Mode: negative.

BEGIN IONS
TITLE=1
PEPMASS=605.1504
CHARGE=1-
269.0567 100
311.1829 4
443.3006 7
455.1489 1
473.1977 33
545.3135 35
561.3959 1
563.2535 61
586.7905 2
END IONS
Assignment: Tentative composition C28H29O15-. This scan alone may not settle the call. Much of the strong signal is not assigned to this ion. It comes off at 3682 s. Energy setting: 35.

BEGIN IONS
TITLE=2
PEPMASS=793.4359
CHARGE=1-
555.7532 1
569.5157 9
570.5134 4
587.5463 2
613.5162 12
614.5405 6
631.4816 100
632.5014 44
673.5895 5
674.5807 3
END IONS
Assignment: Tentative composition C42H65O14-. Another ion of the same compound would help confirm this. Much of the strong signal is not assigned to this ion. It comes off at 3691 s. Energy setting: 35.

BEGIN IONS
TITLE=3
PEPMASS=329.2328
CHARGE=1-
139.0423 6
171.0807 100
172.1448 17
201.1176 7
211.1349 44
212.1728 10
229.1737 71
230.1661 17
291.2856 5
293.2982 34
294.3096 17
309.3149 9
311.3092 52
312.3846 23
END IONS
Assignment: Tentative composition C18H33O5-. Much of the strong signal is not assigned to this ion. It comes off at 3692 s. Energy setting: 35.

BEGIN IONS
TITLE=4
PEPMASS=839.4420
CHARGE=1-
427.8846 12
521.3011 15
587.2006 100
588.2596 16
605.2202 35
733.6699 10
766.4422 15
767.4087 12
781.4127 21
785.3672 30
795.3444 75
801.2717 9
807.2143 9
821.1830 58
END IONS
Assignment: Tentative composition C43H67O16-. This scan alone may not settle the call. Much of the strong signal is not assigned to this ion. It comes off at 3693 s. Energy setting: 35.

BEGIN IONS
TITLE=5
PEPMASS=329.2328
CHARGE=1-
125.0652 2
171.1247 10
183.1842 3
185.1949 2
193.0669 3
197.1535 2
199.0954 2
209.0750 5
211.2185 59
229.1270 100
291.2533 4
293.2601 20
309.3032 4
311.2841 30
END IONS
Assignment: Tentative composition C18H33O5-. Much of the strong signal is not assigned to this ion. It comes off at 3715 s. Energy setting: 35.

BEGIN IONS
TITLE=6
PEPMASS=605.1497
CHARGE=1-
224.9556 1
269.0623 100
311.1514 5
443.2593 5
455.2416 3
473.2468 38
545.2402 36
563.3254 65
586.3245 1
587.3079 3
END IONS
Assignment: Tentative composition C28H29O15-. This scan alone may not settle the call. Much of the strong signal is not assigned to this ion. It comes off at 3718 s. Energy setting: 35.

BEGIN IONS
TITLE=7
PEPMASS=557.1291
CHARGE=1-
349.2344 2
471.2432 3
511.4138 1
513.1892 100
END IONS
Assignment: Tentative composition C27H25O13-. This scan alone may not settle the call. Much of the strong signal is not assigned to this ion. It comes off at 3725 s. Energy setting: 35.

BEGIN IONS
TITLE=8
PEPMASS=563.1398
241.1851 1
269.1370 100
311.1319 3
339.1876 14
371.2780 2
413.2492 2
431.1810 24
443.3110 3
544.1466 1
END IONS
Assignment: The ion is C26H27O14-. This scan alone may not settle the call. The spectrum may be mixed. It comes off at 3733 s. Energy setting: 35.

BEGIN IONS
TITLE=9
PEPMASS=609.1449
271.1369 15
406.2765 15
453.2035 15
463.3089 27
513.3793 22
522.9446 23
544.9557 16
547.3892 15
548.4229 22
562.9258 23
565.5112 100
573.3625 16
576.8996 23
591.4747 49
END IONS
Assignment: Tentative composition C27H29O16-. Much of the strong signal is not assigned to this ion. It comes off at 3741 s. Energy setting: 35.

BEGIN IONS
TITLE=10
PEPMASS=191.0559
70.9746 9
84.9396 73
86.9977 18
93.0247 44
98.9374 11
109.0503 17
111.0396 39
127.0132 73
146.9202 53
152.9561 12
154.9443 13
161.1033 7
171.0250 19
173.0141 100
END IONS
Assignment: Tentative composition C7H11O6-. Much of the strong signal is not assigned to this ion. It comes off at 3741 s. Energy setting: 35.

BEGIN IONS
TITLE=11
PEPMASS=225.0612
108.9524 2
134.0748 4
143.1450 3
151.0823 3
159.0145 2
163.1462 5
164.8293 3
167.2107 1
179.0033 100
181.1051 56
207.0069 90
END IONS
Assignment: Tentative composition C7H13O8-. This scan alone may not settle the call. Much of the strong signal is not assigned to this ion. The spectrum may be mixed. It comes off at 3743 s. Energy setting: 35.

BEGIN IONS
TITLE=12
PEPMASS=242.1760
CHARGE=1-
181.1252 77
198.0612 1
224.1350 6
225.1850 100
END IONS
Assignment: Tentative composition C13H24NO3-. Much of the strong signal is not assigned to this ion. It comes off at 3746 s. Energy setting: 35.

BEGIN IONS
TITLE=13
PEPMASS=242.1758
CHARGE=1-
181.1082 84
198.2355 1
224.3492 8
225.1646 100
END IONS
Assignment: Tentative composition C13H24NO3-. This scan alone may not settle the call. Much of the strong signal is not assigned to this ion. It comes off at 3749 s. Energy setting: 35.

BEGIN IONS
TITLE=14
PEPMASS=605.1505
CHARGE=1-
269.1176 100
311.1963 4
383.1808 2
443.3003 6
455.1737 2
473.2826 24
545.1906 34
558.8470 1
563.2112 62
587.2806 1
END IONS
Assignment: The ion is C28H29O15-. This scan alone may not settle the call. Much of the strong signal is not assigned to this ion. It comes off at 3756 s. Energy setting: 35.

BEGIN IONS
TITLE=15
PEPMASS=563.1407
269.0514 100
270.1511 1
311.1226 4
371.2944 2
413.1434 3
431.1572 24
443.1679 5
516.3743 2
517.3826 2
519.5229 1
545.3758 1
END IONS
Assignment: Tentatively Apiin, O=c1cc(-c2ccc(O)cc2)oc2cc(OC3OC(CO)C(O)C(O)C3OC3OCC(O)(CO)C3O)cc(O)c12 or a related isomer (C26H28O14, [M-H]-). This scan alone may not settle the call. (p = 0.60) The spectrum may be mixed. It comes off at 3767 s. Energy setting: 35.
Possible structures for C26H28O14 [M-H]- (probability): Schaftoside, O=c1cc(-c2ccc(O)cc2)oc2c(C3OCC(O)C(O)C3O)c(O)c(C3OC(CO)C(O)C(O)C3O)c(O)c12, p=16% | Apiin, O=c1cc(-c2ccc(O)cc2)oc2cc(OC3OC(CO)C(O)C(O)C3OC3OCC(O)(CO)C3O)cc(O)c12, p=5% | Isoschaftoside, O=c1cc(-c2ccc(O)cc2)oc2c(C3OC(CO)C(O)C(O)C3O)c(O)c(C3OCC(O)C(O)C3O)c(O)c12, p=3% | other, p=76%
Fragment ions: 269.0514: C8H13O10-

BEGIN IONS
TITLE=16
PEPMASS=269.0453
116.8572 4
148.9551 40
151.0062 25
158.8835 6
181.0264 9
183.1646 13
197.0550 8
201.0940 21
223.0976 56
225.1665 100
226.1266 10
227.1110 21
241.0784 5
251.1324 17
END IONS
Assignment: Tentative composition C15H9O5-. Much of the strong signal is not assigned to this ion. It comes off at 3769 s. Energy setting: 35.

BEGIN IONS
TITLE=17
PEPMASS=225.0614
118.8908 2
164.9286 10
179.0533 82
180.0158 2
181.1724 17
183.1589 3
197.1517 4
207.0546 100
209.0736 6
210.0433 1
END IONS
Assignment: Tentative composition C7H13O8-. It comes off at 3777 s. Energy setting: 35.

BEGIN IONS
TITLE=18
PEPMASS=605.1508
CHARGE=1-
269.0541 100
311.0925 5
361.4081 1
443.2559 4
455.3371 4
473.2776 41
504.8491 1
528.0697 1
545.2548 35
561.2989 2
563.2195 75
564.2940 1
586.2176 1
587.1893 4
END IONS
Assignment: The ion is C28H29O15-. This scan alone may not settle the call. Much of the strong signal is not assigned to this ion. It comes off at 3789 s. Energy setting: 35.

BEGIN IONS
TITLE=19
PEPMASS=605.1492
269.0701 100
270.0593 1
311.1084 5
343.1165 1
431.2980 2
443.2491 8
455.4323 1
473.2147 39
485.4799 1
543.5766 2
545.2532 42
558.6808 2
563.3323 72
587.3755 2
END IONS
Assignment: The ion is C28H29O15-. This scan alone may not settle the call. Much of the strong signal is not assigned to this ion. It comes off at 3828 s. Energy setting: 35.

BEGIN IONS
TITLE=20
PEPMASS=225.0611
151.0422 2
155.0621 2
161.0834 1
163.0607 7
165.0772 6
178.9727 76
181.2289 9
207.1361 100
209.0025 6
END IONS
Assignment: Tentative composition C7H13O8-. This scan alone may not settle the call. Much of the strong signal is not assigned to this ion. It comes off at 3839 s. Energy setting: 35.

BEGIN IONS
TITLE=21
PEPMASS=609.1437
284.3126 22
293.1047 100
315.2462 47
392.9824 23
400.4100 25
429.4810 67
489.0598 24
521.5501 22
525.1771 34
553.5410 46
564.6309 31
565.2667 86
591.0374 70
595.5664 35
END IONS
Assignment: Tentative composition C27H29O16-. This scan alone may not settle the call. Much of the strong signal is not assigned to this ion. It comes off at 3846 s. Energy setting: 35.

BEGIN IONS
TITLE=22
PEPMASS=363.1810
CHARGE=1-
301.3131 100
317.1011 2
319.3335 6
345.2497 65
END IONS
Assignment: Tentative composition C20H27O6-. Much of the strong signal is not assigned to this ion. It comes off at 3851 s. Energy setting: 35.

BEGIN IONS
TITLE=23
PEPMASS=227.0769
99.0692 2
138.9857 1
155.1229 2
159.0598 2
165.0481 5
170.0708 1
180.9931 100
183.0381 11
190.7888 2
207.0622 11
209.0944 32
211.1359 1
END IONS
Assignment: Tentative composition C7H15O8-. This scan alone may not settle the call. Much of the strong signal is not assigned to this ion. The spectrum may be mixed. It comes off at 3857 s. Energy setting: 35.

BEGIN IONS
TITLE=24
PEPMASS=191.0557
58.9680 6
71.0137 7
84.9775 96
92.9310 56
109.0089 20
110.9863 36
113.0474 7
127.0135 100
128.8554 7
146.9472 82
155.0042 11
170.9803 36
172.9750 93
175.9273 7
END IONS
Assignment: Tentative composition C7H11O6-. Much of the strong signal is not assigned to this ion. It comes off at 3859 s. Energy setting: 35.

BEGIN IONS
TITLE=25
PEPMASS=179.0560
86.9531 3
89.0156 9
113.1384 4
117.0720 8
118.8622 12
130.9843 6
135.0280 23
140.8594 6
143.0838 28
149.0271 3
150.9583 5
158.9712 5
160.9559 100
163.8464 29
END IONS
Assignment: Tentative composition C6H11O6-. Much of the strong signal is not assigned to this ion. It comes off at 3859 s. Energy setting: 35.

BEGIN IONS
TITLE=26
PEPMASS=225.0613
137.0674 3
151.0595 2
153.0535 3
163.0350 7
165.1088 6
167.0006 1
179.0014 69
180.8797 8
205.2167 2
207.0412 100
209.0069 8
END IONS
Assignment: Tentative composition C7H13O8-. Another ion of the same compound would help confirm this. Much of the strong signal is not assigned to this ion. It comes off at 3880 s. Energy setting: 35.

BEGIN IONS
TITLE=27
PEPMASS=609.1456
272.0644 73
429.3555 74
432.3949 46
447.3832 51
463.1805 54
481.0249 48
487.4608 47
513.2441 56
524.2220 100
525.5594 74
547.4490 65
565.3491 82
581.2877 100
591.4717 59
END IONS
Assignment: Tentative composition C27H29O16-. Much of the strong signal is not assigned to this ion. It comes off at 3882 s. Energy setting: 35.

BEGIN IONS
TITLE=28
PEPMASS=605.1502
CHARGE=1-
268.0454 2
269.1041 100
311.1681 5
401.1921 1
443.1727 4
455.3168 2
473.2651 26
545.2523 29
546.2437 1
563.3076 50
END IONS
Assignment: The ion is C28H29O15-. This scan alone may not settle the call. Much of the strong signal is not assigned to this ion. It comes off at 3921 s. Energy setting: 35.

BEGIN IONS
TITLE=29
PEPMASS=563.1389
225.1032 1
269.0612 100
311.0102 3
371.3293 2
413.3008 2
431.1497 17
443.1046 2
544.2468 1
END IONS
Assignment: Tentative composition C26H27O14-. This scan alone may not settle the call. (p = 0.69) The spectrum may be mixed. It comes off at 3939 s. Energy setting: 35.

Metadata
Listed for the study as a whole: Petroselinum crispum, blank sample
Instrument: LTQ-FT (Thermo Fisher Scientific)
This injection: tissue: shoot; organism: Petroselinum crispum; treatment: cultivation shelf grown, 34S labeled
Project: LC-MS analysis of parsley
